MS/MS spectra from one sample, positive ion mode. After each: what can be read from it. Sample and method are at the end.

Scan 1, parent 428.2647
strong (>30%): 114.0917 [C6H12NO+] 74.0970 [C4H12N+]
medium (5-30%): 228.1601 [C12H22NO3+] 214.0997 197.1172 [C11H17O3+] 165.0912 [C10H13O2+] 118.0422 109.0654 [C7H9O+] 95.0860 [C7H11+] 95.0498 [C6H7O+] 83.0496 [C5H7O+]
weak (<5%): 227.1752 197.1647 157.0865 [C8H13O3+] 140.1075 [C8H14NO+] 139.1118 137.0966 [C9H13O+] 133.1016 125.0600 123.0809 [C8H11O+] 113.1079 107.0858 57.0706
Annotation: Composition C22H38NO7+; not identified further. A better scan would help confirm this. (p = 0.95). It comes off at 467 s.

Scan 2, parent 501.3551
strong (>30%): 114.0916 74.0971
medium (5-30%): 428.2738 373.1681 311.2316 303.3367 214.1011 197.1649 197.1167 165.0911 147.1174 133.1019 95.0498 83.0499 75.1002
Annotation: Small ions: 147.1174 C11H15+, 133.1019 C10H13+, 114.0916 C6H12NO+, 95.0498 C6H7O+, 83.0499 C5H7O+, 74.0971 C4H12N+. It comes off at 467 s.

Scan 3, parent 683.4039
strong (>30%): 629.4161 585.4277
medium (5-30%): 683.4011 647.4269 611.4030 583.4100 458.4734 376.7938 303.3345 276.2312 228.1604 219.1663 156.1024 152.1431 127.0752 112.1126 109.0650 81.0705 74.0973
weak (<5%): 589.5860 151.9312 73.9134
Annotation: Neutral losses: H3PO4 to 585.4277. Small ions: 156.1024 C8H14NO2+, 112.1126 C7H14N+, 109.0650 C7H9O+, 81.0705 C6H9+. It comes off at 469 s.

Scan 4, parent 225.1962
strong (>30%): 225.1963 [C13H25N2O+ precursor] 100.1125 [C6H14N+ (*NC1CCCCC1)]
medium (5-30%): 210.1044 207.1163 197.0973 183.1170 179.1072 169.1012 165.1279 [C11H17O+] 151.1118 [C10H15O+] 151.0754 143.1178 [C7H15N2O+ (*NC(=O)NC1CCCCC1)] 137.0972 [C9H13O+] 123.0810 [C8H11O+] 121.1012 [C9H13+] 107.0863 [C8H11+] 105.0701 [C8H9+] 95.0861 [C7H11+] 83.0860 [C6H11+ (*C1CCCCC1)] 61.0404
weak (<5%): 179.0869 90.0831
Annotation: [M+H]+ of C13H24N2O, probably Dicyclohexylurea, O=C(NC1CCCCC1)NC1CCCCC1. (p = 0.78). It comes off at 474 s.
Structure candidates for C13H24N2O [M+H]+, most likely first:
- Dicyclohexylurea, O=C(NC1CCCCC1)NC1CCCCC1: 78%
- not listed: 22%

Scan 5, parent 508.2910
strong (>30%): 74.0971 [C4H12N+]
medium (5-30%): 57.0706 [C4H9+]
Annotation: [M+H]+ of C27H41NO8; a weak lead is CCCC(=O)OC(Cc1ccc(OC(=O)C(C)CC)c(OC(=O)C(C)CC)c1)(NC(C)CC)C(=O)O or something close to it. A better scan would help confirm this. (p = 0.50). It comes off at 475 s.
Structure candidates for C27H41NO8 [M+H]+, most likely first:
- CCCCCC(=O)OC(Cc1ccc(OC(=O)C(C)C)c(OC(=O)C(C)C)c1)(NC(C)CC)C(=O)O: 7%
- CCCC(=O)OC(Cc1ccc(OC(=O)C(C)CC)c(OC(=O)C(C)CC)c1)(NC(C)CC)C(=O)O: 3%
- CCC(C)NC(Cc1ccc(OC(=O)C(C)C)c(OC(=O)C(C)C)c1)(OC(=O)CC(C)(C)C)C(=O)O: 3%
- not listed: 87%

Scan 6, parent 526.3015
strong (>30%): 74.0971 [C4H12N+]
medium (5-30%): 57.0706 [C4H9+]
Annotation: Tentative composition C27H44NO9+. This ion alone may not settle the call. (p = 0.89). It comes off at 475 s.

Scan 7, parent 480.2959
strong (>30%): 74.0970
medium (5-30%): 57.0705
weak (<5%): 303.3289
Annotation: Candidate ion formulas, none certain: C26H42NO7+ (64% of fragment height). Under C26H42NO7+: assigned ions: 74.0970 C4H12N+, 57.0705 C4H9+. It comes off at 477 s.

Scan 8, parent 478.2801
strong (>30%): 74.0971 [C4H12N+]
medium (5-30%): 57.0705 [C4H9+]
weak (<5%): 141.8535
Annotation: Tentative composition C26H40NO7+. (p = 0.52). It comes off at 478 s.

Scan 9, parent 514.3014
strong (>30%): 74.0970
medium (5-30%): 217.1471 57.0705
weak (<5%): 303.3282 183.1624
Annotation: Small ions: 74.0970 C4H12N+, 57.0705 C4H9+. It comes off at 479 s.

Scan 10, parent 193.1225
strong (>30%): 193.1224 [C12H17O2+ precursor]
medium (5-30%): 175.1489 175.1127 [C12H15O+] 169.9742 165.1277 [C11H17O+] 147.1173 [C11H15+] 147.0811 [C10H11O+] 141.9793 137.0964 [C9H13O+] 137.0597 [C8H9O2+] 135.1173 [C10H15+] 133.1016 [C10H13+] 133.0645 [C9H9O+] 123.0806 [C8H11O+] 121.1017 [C9H13+] 119.0860 [C9H11+] 119.0493 [C8H7O+] 109.1016 [C8H13+] 107.0857 [C8H11+] 105.0704 [C8H9+] 95.0860 [C7H11+] 93.0708 [C7H9+] 91.0544 [C7H7+] 81.0707 [C6H9+] 57.0706 [C4H9+]
weak (<5%): 151.1118 [C10H15O+] 135.1311 120.0529 114.9802 109.9039 70.0753 69.0704 [C5H9+] 67.0549 [C5H7+]
Annotation: Ion C12H17O2+, likely [M+H]+ of C12H16O2; structure open. (p = 0.74). It comes off at 482 s.

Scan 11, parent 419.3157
strong (>30%): 149.0233 [C8H5O3+] 85.1017 [C6H13+] 71.0862 [C5H11+] 57.0706 [C4H9+]
medium (5-30%): 239.1053 219.1388 [C14H19O2+] 210.0285 168.9484 140.0385 135.0800 [C9H11O+] 133.0645 [C9H9O+] 123.9190 119.0867 [C9H11+] 107.0858 [C8H11+] 93.0705 [C7H9+] 74.0971 51.9601
Annotation: Ion C26H43O4+, likely [M+H]+ of C26H42O4; structure open. Class: Benzene and substituted derivatives. (p = 0.95). It comes off at 488 s.
Structure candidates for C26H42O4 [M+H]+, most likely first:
- Diisononyl phthalate, CC(C)CCCCCCOC(=O)c1ccccc1C(=O)OCCCCCCC(C)C: 30%
- Bis(3,5,5-trimethylhexyl) phthalate, CC(CCOC(=O)c1ccccc1C(=O)OCCC(C)CC(C)(C)C)CC(C)(C)C: 5%
- bis(2,4-dimethylheptyl) benzene-1,2-dicarboxylate, CCCC(C)CC(C)COC(=O)c1ccccc1C(=O)OCC(C)CC(C)CCC: 3%
- not listed: 62%

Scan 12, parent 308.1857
strong (>30%): 121.0650 [C8H9O+] 114.0917 [C6H12NO+]
medium (5-30%): 308.1865 [C17H26NO4+ precursor] 303.3218 291.1592 [C17H23O4+] 285.0119 193.0867 [C11H13O3+] 163.0758 [C10H11O2+] 146.1173 [C7H16NO2+] 81.0338 [C5H5O+] 59.0498 [C3H7O+]
weak (<5%): 174.1363 161.0603 [C10H9O2+] 135.0807 [C9H11O+] 116.9095
Annotation: Ion C17H26NO4+, likely [M+H]+ of C17H25NO4; structure open. (p = 0.89). It comes off at 491 s.
Structure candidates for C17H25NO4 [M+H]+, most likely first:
- COC(=O)CCCCCNC(=O)CCc1ccc(OC)cc1 (in silico): 13%
- not listed: 87%

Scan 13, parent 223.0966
strong (>30%): 149.0235 [C8H5O3+]
medium (5-30%): 195.1174 177.0546 [C10H9O3+] 163.1115 149.0959 [C10H13O+] 123.0806 [C8H11O+] 121.1012 [C9H13+] 107.0860 [C8H11+]
weak (<5%): 208.0883 205.1604 191.0713 181.0993 180.0920 163.1489 163.0753 [C10H11O2+] 159.1172 149.1331 145.1017 [C11H13+] 135.1171 [C10H15+] 131.0861 121.0655 109.1016 [C8H13+] 105.0700 93.0704 [C7H9+] 83.0859 81.0703 69.0704
Annotation: [M+H]+ of C12H14O4, probably Diethyl phthalate, CCOC(=O)c1ccccc1C(=O)OCC. (p = 0.78). It comes off at 491 s.
Structure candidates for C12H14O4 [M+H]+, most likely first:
- Diethyl phthalate, CCOC(=O)c1ccccc1C(=O)OCC: 78%
- not listed: 22%

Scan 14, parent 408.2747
strong (>30%): 74.0971 [C4H12N+]
medium (5-30%): 57.0706 [C4H9+]
weak (<5%): 303.3413 223.8744
Annotation: Tentative composition C23H38NO5+. This ion alone may not settle the call. (p = 0.78). It comes off at 494 s.

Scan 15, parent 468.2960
strong (>30%): 74.0971 [C4H12N+]
medium (5-30%): 57.0706 [C4H9+]
Annotation: Tentative composition C25H42NO7+. This ion alone may not settle the call. (p = 0.62). It comes off at 498 s.

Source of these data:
Source given for the study: environmental samples
Acquired on: Q Exactive HF
Preparation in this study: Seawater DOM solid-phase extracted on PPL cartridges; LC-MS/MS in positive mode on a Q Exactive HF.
Extract: PPL solid-phase extraction
Material: seawater dissolved organic matter
Setting: ocean cast 43
Method: LC-MS/MS positive mode, Q Exactive HF
Data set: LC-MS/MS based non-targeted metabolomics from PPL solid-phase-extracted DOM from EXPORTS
Keywords: DOM, LC-MS/MS
